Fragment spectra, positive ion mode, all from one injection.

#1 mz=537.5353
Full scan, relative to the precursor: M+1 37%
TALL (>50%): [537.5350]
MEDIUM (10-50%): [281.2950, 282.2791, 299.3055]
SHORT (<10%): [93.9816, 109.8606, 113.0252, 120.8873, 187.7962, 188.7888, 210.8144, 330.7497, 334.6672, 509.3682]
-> [M+H]+ of C34H68N2O2; probably N-[2-(hexadecanoylamino)ethyl]hexadecanamide, CCCCCCCCCCCCCCCC(=O)NCCNC(=O)CCCCCCCCCCCCCCC or a near isomer. Class: Fatty Acyls. Retention 972 s. Energy setting: 21.
Peak formulas, by exact mass: 281.2950: C18H37N2+ | 282.2791: C18H36NO+ | 299.3055: C18H39N2O+ | 537.5350: C34H69N2O2+ precursor
Structure candidates for C34H68N2O2 [M+H]+, most likely first: 0.71 N-[2-(hexadecanoylamino)ethyl]hexadecanamide, CCCCCCCCCCCCCCCC(=O)NCCNC(=O)CCCCCCCCCCCCCCC | 0.04 2-hexyl-N-[2-(2-hexyldecanoylamino)ethyl]decanamide, CCCCCCCCC(CCCCCC)C(=O)NCCNC(=O)C(CCCCCC)CCCCCCCC | 0.25 other

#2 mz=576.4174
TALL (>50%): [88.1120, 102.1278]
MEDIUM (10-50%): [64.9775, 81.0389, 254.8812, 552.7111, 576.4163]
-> Unknown. Retention 973 s. Energy setting: 21.

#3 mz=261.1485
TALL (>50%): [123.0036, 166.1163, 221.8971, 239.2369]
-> Ion formula C16H21O3+; adduct and structure open. This ion alone may not settle the call. Retention 974 s. Energy setting: 21.

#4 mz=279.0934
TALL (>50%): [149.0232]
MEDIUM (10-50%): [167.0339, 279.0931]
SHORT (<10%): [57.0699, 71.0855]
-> Unassigned. The spectrum may be mixed. Retention 974 s. Energy setting: 21.

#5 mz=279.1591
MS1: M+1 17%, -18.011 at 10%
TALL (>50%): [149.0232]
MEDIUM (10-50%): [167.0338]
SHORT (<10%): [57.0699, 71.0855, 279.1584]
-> [M+H]+ of C16H22O4; best candidate, uncertain: MEHP, CCCCC(CC)COC(=O)c1ccccc1C(=O)O. Class: Benzene and substituted derivatives. Retention 975 s. Energy setting: 21.
Peak formulas, by exact mass: 57.0699: C4H9+ | 71.0855: C5H11+ | 149.0232: C8H5O3+ | 167.0338: C8H7O4+ | 279.1584: C16H23O4+ precursor
Structure candidates for C16H22O4 [M+H]+, most likely first: 0.67 MEHP, CCCCC(CC)COC(=O)c1ccccc1C(=O)O | 0.04 Octyl hydrogen phthalate, CCCCCCCCOC(=O)c1ccccc1C(=O)O | 0.29 other

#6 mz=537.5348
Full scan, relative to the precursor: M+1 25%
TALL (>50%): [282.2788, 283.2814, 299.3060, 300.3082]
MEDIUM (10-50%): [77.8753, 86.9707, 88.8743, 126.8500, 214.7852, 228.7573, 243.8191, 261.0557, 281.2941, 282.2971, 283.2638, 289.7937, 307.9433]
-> Best ion formula, uncertain: C34H69N2O2+. Some main peaks are unassigned, so the spectrum may be mixed. Retention 975 s. Energy setting: 21.

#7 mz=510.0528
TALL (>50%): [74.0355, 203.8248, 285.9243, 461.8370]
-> Reads as inorganic or metal-containing ion. Retention 975 s. Energy setting: 21.

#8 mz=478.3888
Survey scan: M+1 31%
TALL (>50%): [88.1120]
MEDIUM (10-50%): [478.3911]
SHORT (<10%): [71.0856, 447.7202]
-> Best ion formula, uncertain: C29H52NO4+. Class: Steroids and steroid derivatives. Retention 976 s. Energy setting: 21.
Peak formulas, by exact mass: 71.0856: C5H11+ | 88.1120: C5H14N+ | 478.3911: C29H52NO4+ precursor

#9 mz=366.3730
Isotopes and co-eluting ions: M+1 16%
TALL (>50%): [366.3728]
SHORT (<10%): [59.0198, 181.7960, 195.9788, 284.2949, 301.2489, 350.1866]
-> Best ion formula, uncertain: C24H48NO+. Retention 976 s. Energy setting: 21.
Peak formulas, by exact mass: 284.2949: C18H38NO+ | 366.3728: C24H48NO+ precursor
Structure candidates for C24H47NO [M+H]+, most likely first: 0.12 N-cyclohexyloctadecanamide, CCCCCCCCCCCCCCCCCC(=O)NC1CCCCC1 | 0.88 other

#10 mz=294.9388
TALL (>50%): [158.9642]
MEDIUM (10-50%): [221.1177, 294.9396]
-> Reads as salt cluster ion (C4O4F6Na3+). A better scan would help confirm this. Retention 976 s. Energy setting: 21.

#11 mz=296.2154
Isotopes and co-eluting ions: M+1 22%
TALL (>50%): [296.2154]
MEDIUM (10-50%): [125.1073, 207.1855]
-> Ranked ion formulas (unconfirmed): C16H30N3S+, score 0.75. If right, neutral C16H29N3S, [M+H]+. If C16H30N3S+: fragment formulas: 207.1855 C13H23N2+, 125.1073 C7H13N2+. Retention 977 s. Energy setting: 21.

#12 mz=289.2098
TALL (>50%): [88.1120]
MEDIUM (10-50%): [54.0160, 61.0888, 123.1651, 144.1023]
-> Unassigned. Retention 977 s. Energy setting: 21.

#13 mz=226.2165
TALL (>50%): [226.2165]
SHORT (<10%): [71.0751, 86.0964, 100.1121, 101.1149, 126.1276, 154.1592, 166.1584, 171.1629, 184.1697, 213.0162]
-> Best ion formula, uncertain: C14H28NO+. The spectrum may be mixed. Retention 977 s. Energy setting: 21.
Peak formulas, by exact mass: 86.0964: C5H12N+ | 100.1121: C6H14N+ | 126.1276: C8H16N+ | 154.1592: C10H20N+ | 166.1584: C11H20N+ | 184.1697: C11H22NO+ | 226.2165: C14H28NO+ precursor

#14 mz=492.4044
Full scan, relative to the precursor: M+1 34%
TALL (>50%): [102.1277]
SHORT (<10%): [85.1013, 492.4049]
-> Best ion formula, uncertain: C30H54NO4+. A better scan would help confirm this. Retention 977 s. Energy setting: 21.
Peak formulas, by exact mass: 85.1013: C6H13+ | 492.4049: C30H54NO4+ precursor

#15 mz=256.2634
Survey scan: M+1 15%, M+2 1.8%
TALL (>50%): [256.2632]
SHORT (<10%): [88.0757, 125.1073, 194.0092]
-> Ion formula C16H34NO+; adduct and structure open. Possibly formed in the source. Retention 978 s. Energy setting: 21.

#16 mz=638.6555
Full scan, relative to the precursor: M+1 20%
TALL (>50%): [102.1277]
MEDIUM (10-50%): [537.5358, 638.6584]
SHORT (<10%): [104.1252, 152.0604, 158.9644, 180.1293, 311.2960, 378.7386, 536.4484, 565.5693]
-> Ranked ion formulas (unconfirmed): C40H84N3O2+, score 0.13. Retention 978 s. Energy setting: 21.

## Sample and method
Organism: Homo sapiens; human cytomegalovirus
Instrument: Thermo Orbitrap Exploris 240
Strain: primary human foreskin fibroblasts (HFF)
Method: positive mode, reversed phase C18
Time: 72 hours post infection
Material: cultured primary fibroblast cells
Treatment: HCMV infection with vehicle (water)
Run details: dna synthesis inhibtor: H20 Time
Dataset: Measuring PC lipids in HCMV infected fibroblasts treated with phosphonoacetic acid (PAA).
